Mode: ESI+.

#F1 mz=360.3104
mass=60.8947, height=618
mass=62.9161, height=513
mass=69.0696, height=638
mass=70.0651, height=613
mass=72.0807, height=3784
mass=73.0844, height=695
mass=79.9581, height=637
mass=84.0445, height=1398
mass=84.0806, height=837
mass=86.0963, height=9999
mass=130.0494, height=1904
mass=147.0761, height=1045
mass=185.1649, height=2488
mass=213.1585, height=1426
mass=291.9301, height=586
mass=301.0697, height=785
Ranked ion formulas (unconfirmed): C20H42NO4+ (score 0.70, explains 54%). By mass alone: 130.0494 C5H8NO3+, 86.0963 C5H12N+, 84.0806 C5H10N+, 84.0445 C4H6NO+, 72.0807 C4H10N+, 70.0651 C4H8N+, 69.0696 C5H9+. Often a marker: 86.0963 (leucine or isoleucine immonium); isomers are possible. Elutes at 130 s.

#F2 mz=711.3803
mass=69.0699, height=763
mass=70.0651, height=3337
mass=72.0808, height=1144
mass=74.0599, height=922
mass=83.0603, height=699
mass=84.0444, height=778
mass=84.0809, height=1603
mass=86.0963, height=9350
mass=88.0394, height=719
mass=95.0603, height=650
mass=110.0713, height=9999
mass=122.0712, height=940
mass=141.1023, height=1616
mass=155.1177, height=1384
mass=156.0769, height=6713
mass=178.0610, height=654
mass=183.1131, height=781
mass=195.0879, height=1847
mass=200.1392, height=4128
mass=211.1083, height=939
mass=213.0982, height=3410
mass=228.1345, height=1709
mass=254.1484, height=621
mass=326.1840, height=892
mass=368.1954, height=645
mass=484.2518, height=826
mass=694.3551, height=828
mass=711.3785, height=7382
Ranked ion formulas (unconfirmed): C34H55N4O12+ (score 0.63, explains 100%). Top candidate: [M+H]+ of C34H54N4O12. Under C34H55N4O12+: fragments: 694.3551 C34H52N3O12+, 368.1954 C21H26N3O3+, 228.1345 C10H18N3O3+, 213.0982 C8H13N4O3+, 211.1083 C10H15N2O3+, 200.1392 C9H18N3O2+, 195.0879 C8H11N4O2+, 183.1131 C9H15N2O2+, 178.0610 C8H8N3O2+, 156.0769 C6H10N3O2+, 155.1177 C8H15N2O+, 141.1023 C7H13N2O+, 122.0712 C6H8N3+, 110.0713 C5H8N3+, 95.0603 C5H7N2+, 88.0394 C3H6NO2+, 86.0963 C5H12N+, 84.0809 C5H10N+, 84.0444 C4H6NO+, 83.0603 C4H7N2+, 74.0599 C3H8NO+, 72.0808 C4H10N+, 70.0651 C4H8N+, 69.0699 C5H9+. Elutes at 204 s.

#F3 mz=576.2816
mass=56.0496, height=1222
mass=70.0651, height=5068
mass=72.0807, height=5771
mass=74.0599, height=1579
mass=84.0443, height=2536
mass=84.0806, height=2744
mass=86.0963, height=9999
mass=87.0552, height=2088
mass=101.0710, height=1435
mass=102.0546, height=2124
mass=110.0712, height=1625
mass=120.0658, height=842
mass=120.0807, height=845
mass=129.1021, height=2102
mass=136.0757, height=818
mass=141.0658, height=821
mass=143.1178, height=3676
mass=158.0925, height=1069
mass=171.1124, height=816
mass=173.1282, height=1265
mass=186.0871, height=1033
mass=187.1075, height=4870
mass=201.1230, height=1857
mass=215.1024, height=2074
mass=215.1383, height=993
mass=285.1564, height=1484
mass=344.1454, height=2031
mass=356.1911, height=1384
Ranked ion formulas (unconfirmed): C31H38N5O6+ (score 0.15, explains 92%). By mass alone: 173.1282 C8H17N2O2+, 158.0925 C6H12N3O2+, 143.1178 C7H15N2O+, 141.0658 C6H9N2O2+, 136.0757 C8H10NO+, 129.1021 C6H13N2O+, 120.0807 C8H10N+, 120.0658 C4H10NO3+, 110.0712 C5H8N3+, 102.0546 C4H8NO2+, 101.0710 C4H9N2O+, 87.0552 C3H7N2O+, 86.0963 C5H12N+, 84.0806 C5H10N+, 84.0443 C4H6NO+, 74.0599 C3H8NO+, 72.0807 C4H10N+, 70.0651 C4H8N+, 56.0496 C3H6N+. Often a marker: 110.0712 (histidine immonium), 86.0963 (leucine or isoleucine immonium), 84.0806 (lysine or pipecolate immonium); isomers are possible. Elutes at 222 s.

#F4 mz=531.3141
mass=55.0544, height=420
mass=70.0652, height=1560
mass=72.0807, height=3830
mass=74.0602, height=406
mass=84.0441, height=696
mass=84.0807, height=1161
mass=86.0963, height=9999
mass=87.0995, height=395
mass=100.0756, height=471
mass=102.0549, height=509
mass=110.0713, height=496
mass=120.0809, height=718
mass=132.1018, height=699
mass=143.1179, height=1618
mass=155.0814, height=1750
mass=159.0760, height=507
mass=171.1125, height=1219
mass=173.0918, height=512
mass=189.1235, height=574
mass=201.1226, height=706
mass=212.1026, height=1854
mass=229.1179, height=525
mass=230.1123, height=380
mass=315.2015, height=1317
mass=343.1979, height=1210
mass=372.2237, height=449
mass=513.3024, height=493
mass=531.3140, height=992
Ion formula probably C23H43N6O8+. Elutes at 249 s.
Peak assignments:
- 531.3140 = precursor
- 513.3024 = C23H41N6O7+ (H2O lost)
- 372.2237 = C16H30N5O5+
- 343.1979 = C15H27N4O5+
- 315.2015 = C14H27N4O4+
- 229.1179 = C10H17N2O4+
- 212.1026 = C9H14N3O3+
- 201.1226 = C9H17N2O3+
- 189.1235 = C8H17N2O3+
- 173.0918 = C7H13N2O3+
- 171.1125 = C8H15N2O2+
- 159.0760 = C6H11N2O3+
- 155.0814 = C7H11N2O2+
- 143.1179 = C7H15N2O+
- 132.1018 = C6H14NO2+
- 120.0809 = C8H10N+
- 110.0713 = C5H8N3+
- 102.0549 = C4H8NO2+
- 100.0756 = C5H10NO+
- 86.0963 = C5H12N+
- 84.0807 = C5H10N+
- 84.0441 = C4H6NO+
- 74.0602 = C3H8NO+
- 72.0807 = C4H10N+
- 70.0652 = C4H8N+
- 55.0544 = C4H7+

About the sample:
Organism or sample type: Mus musculus
Instrument: Q Exactive
Study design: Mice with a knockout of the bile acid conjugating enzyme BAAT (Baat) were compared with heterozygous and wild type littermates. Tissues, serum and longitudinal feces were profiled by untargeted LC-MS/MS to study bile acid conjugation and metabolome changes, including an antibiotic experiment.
Material: feces
Genotype: heterozygous Baat knockout
Extract: 70% methanol
Dataset: BAAT knockout mouse metabolome
Accession: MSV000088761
